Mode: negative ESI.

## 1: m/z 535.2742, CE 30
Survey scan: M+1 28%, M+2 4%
> 535.2708: 1.000 C27H44NaO7S- (precursor)
> 517.3198: 0.010
> 96.9600: 0.167 HO4S-
> 94.8652: 0.008
> 86.9949: 0.008
> 84.0088: 0.013
> 61.9882: 0.011
Result: Ion C27H44NaO7S-, likely [M+Na-2H]- of C27H46O7S; structure open. This ion alone may not settle the call. Estimated probability 0.72. RT 11.9 min.

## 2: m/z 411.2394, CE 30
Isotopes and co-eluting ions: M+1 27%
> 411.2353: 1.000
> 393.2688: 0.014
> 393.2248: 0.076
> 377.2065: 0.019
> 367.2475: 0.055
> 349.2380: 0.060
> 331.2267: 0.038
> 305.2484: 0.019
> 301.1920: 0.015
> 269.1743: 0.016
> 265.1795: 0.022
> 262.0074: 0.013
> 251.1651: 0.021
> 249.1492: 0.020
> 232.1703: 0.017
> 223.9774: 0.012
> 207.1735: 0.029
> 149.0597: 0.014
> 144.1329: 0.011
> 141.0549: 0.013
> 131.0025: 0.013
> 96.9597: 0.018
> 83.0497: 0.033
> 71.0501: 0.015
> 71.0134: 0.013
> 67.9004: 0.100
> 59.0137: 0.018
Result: Not annotated. RT 11.8 min.

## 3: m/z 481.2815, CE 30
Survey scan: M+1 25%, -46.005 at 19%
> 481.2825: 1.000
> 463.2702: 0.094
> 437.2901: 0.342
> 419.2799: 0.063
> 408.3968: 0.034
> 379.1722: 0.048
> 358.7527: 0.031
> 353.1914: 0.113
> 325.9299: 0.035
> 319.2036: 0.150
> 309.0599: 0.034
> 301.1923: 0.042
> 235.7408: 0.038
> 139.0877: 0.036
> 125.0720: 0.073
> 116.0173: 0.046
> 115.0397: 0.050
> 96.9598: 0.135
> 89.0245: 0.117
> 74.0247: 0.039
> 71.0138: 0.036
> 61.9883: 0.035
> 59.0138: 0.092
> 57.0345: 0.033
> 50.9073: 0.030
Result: Tentative composition C26H41O8-. This ion alone may not settle the call. RT 11.8 min.

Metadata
Mass spectrometer: Thermo Scientific Q Exactive Plus
Accession: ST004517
